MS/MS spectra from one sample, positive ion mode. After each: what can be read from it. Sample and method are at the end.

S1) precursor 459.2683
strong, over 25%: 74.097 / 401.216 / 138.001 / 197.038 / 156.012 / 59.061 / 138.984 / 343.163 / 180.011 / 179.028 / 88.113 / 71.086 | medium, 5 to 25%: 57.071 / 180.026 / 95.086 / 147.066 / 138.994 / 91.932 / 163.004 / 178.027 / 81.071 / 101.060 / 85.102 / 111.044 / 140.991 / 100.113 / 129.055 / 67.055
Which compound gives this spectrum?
Fragments with one fitting formula: 100.113 C6H14N+, 95.086 C7H11+, 88.113 C5H14N+, 85.102 C6H13+, 81.071 C6H9+, 74.097 C4H12N+, 71.086 C5H11+, 67.055 C5H7+, 59.061 C2H7N2+, 57.071 C4H9+. Formula: undetermined. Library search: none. Retention time: 5.6 min.

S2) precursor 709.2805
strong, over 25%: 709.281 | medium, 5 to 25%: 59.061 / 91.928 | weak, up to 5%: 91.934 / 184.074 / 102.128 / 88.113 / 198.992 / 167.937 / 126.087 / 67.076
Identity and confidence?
Fragments with one fitting formula: 102.128 C6H16N+, 88.113 C5H14N+, 59.061 C2H7N2+. Formula: undetermined. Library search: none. Retention time: 5.6 min.

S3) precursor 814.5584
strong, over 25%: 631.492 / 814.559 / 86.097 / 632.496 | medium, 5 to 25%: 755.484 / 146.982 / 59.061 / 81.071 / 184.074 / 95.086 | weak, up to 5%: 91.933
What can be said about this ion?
Likely the lipid PC 34:1;O2 (C42H82NO10P, [M+Na]+). (p = 0.79). Retention time: 5.6 min.
Peak formulas, by exact mass: 81.071: C6H9+ | 86.097: C5H12N+ | 95.086: C7H11+ | 146.982: C2H5NaO4P+ | 755.484: C39H73NaO10P+ (C3H9N lost) | 814.559: C42H82NNaO10P+ precursor

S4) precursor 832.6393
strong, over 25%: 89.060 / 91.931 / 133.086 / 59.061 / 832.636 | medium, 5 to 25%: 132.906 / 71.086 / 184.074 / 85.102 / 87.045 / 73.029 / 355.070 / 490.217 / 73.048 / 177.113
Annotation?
[M+NH4]+ of C42H86O14; probably CCCCCCCCCCCCCCCCOCCOCCOCCOCCOCCOCCOCCOCCOCCOCCOCCOCCOCCO or a near isomer. (p = 0.74). Retention time: 5.6 min.
Peak formulas, by exact mass: 71.086: C5H11+ | 73.029: C3H5O2+ | 85.102: C6H13+ | 87.045: C4H7O2+ | 89.060: C4H9O2+ | 133.086: C6H13O3+ | 177.113: C8H17O4+ | 832.636: C42H90NO14+ precursor
Ranked candidates for C42H86O14 [M+NH4]+: CCCCCCCCCCCCCCCCOCCOCCOCCOCCOCCOCCOCCOCCOCCOCCOCCOCCOCCO (0.74) | none of these (0.26)

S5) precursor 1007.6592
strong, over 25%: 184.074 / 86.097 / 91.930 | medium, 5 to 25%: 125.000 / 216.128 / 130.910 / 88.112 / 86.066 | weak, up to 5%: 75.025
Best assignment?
Fragments with one fitting formula: 88.112 C5H14N+, 86.097 C5H12N+. Formula: undetermined. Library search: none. Retention time: 5.6 min.

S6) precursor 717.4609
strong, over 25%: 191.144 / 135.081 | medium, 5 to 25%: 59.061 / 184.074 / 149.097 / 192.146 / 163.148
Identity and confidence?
[M+NH4]+ of C42H57N3O6, probably Antioxidant TH-1790, Cc1cc(C(C)(C)C)c(O)c(C)c1Cn1c(=O)n(Cc2c(C)cc(C(C)(C)C)c(O)c2C)c(=O)n(Cc2c(C)cc(C(C)(C)C)c(O)c2C)c1=O. (p = 0.79). Retention time: 5.6 min.
Peak formulas, by exact mass: 59.061: C2H7N2+ | 135.081: C9H11O+ | 149.097: C10H13O+ | 163.148: C12H19+ | 191.144: C13H19O+ from *Cc1c(C)cc(C(C)(C)C)c(O)c1C
Ranked candidates for C42H57N3O6 [M+NH4]+: Antioxidant TH-1790, Cc1cc(C(C)(C)C)c(O)c(C)c1Cn1c(=O)n(Cc2c(C)cc(C(C)(C)C)c(O)c2C)c(=O)n(Cc2c(C)cc(C(C)(C)C)c(O)c2C)c1=O (0.79) | none of these (0.21)

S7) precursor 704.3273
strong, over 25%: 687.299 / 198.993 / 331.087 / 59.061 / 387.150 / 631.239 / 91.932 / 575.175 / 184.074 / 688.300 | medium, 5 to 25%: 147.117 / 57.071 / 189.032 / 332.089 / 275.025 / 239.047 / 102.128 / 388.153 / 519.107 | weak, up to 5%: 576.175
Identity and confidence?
Mass differences fit NH3 to 687.299. Fragments with one fitting formula: 102.128 C6H16N+, 59.061 C2H7N2+, 57.071 C4H9+. Tentative formulas, best first: C28H54N3O15S+, score 0.08. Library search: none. Retention time: 5.6 min.

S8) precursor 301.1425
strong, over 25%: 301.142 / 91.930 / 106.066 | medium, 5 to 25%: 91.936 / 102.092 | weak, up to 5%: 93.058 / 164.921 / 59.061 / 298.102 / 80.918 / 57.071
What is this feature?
Fragments with one fitting formula: 106.066 C7H8N+, 59.061 C2H7N2+, 57.071 C4H9+. Formula: undetermined. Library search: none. Retention time: 5.6 min.

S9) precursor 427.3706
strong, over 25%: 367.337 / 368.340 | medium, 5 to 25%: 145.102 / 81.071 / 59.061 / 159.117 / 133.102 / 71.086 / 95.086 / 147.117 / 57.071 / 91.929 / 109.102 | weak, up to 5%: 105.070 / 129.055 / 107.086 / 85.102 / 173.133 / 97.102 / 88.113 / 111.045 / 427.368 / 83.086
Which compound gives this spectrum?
Fragments with one fitting formula: 109.102 C8H13+, 95.086 C7H11+, 81.071 C6H9+, 71.086 C5H11+, 59.061 C2H7N2+, 57.071 C4H9+. Tentative formulas, best first: C28H47N2O+, score 0.10. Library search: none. Retention time: 5.6 min.

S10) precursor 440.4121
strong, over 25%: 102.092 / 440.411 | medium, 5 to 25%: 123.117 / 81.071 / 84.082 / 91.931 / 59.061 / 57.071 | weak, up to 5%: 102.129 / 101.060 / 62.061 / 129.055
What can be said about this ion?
Tentative formulas, best first: C27H54NO3+, score 0.58. The first would be C27H53NO3 as [M+H]+. Assuming C27H54NO3+: main product ions: 129.055 C6H9O3+, 123.117 C9H15+, 102.129 C6H16N+, 102.092 C5H12NO+, 101.060 C5H9O2+, 84.082 C5H10N+, 81.071 C6H9+, 62.061 C2H8NO+, 57.071 C4H9+. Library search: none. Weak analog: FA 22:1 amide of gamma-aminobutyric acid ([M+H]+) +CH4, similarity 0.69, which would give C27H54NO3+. Retention time: 5.6 min.

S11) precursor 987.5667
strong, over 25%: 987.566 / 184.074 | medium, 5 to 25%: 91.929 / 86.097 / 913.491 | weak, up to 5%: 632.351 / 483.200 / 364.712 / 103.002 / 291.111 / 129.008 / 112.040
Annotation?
Fragments with one fitting formula: 112.040 C5H6NO2+, 103.002 C3H3O4+, 86.097 C5H12N+. Formula: undetermined. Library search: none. Retention time: 5.6 min.

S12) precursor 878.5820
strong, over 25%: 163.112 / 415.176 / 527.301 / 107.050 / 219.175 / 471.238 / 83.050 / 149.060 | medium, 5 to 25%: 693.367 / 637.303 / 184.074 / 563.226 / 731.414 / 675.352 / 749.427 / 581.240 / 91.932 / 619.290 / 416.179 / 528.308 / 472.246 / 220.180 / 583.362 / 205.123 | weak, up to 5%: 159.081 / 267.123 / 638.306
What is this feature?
C52H80NO10+; most likely C52H76O10 as [M+NH4]+. No structure assigned. Likely class: Benzene and substituted derivatives. (p = 0.76). Retention time: 5.6 min.
Peak formulas, by exact mass: 83.050: C5H7O+ | 107.050: C7H7O+ | 149.060: C9H9O2+ | 159.081: C11H11O+ | 163.112: C11H15O+ | 205.123: C13H17O2+ | 219.175: C15H23O+ | 267.123: C14H19O5+ | 415.176: C23H27O7+ | 527.301: C31H43O7+ | 581.240: C32H37O10+ | 583.362: C35H51O7+ | 637.303: C36H45O10+ | 693.367: C40H53O10+ | 749.427: C44H61O10+

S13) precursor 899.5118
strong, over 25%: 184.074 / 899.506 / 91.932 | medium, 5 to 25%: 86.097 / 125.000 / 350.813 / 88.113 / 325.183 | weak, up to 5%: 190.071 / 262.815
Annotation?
Fragments with one fitting formula: 88.113 C5H14N+, 86.097 C5H12N+. Formula: undetermined. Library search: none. Retention time: 5.7 min.

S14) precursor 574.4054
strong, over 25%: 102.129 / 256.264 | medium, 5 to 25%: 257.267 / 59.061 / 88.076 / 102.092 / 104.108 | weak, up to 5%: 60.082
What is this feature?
Fragments with one fitting formula: 104.108 C5H14NO+, 102.129 C6H16N+, 88.076 C4H10NO+, 59.061 C2H7N2+. Formula: undetermined. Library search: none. Retention time: 5.7 min.

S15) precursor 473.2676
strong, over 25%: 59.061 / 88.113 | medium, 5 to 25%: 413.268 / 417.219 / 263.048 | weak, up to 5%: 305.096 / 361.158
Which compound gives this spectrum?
Fragments with one fitting formula: 88.113 C5H14N+, 59.061 C2H7N2+. Formula: undetermined. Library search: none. Retention time: 5.7 min.

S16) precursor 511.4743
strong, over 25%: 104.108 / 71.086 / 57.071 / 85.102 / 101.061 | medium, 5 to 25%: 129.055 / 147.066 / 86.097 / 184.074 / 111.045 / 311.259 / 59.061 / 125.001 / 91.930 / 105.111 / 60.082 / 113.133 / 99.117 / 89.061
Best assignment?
Fragments with one fitting formula: 113.133 C8H17+, 104.108 C5H14NO+, 99.117 C7H15+, 89.061 C4H9O2+, 86.097 C5H12N+, 85.102 C6H13+, 71.086 C5H11+, 60.082 C3H10N+, 59.061 C2H7N2+, 57.071 C4H9+. Often a marker: 104.108 (choline); isomers are possible. Formula: undetermined. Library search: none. Retention time: 5.7 min.

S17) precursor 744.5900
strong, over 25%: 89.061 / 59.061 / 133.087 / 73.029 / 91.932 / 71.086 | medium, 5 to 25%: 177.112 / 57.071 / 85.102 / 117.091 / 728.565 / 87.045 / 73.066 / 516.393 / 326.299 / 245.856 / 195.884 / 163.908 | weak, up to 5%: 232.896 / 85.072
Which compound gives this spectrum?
Fragments with one fitting formula: 89.061 C4H9O2+, 87.045 C4H7O2+, 85.102 C6H13+, 73.029 C3H5O2+, 71.086 C5H11+, 59.061 C2H7N2+, 57.071 C4H9+. Often a marker: 89.061 (polyethylene glycol unit); isomers are possible. Formula: undetermined. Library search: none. Retention time: 5.7 min.

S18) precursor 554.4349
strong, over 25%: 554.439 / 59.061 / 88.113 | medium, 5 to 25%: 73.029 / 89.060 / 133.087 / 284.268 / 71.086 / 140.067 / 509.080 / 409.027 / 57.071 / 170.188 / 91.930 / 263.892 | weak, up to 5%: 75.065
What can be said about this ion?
Fragments with one fitting formula: 89.060 C4H9O2+, 88.113 C5H14N+, 73.029 C3H5O2+, 71.086 C5H11+, 59.061 C2H7N2+, 57.071 C4H9+. Often a marker: 89.060 (polyethylene glycol unit); isomers are possible. Formula: undetermined. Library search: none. Retention time: 5.7 min.

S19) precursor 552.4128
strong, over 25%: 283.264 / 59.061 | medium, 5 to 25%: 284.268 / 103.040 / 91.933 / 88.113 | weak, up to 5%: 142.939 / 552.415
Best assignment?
[M+NH4]+ of C28H54O9; probably CCCCCCCCCCCCCCCC(=O)OCCOCCOCCOCCOCCOCC(=O)O or a near isomer. (p = 0.72). Retention time: 5.8 min.
Peak formulas, by exact mass: 103.040: C4H7O3+ | 283.264: C18H35O2+ | 552.415: C28H58NO9+ precursor
Ranked candidates for C28H54O9 [M+NH4]+: CCCCCCCCCCCCCCCC(=O)OCCOCCOCCOCCOCCOCC(=O)O (0.72) | none of these (0.28)

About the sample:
Source: Homo sapiens
Mass spectrometer: Q-Exactive
Preparation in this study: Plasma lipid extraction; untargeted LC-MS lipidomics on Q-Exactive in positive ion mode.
Method: positive mode LC-MS, Q-Exactive
Material: plasma
Clinical group: normal control
Dataset: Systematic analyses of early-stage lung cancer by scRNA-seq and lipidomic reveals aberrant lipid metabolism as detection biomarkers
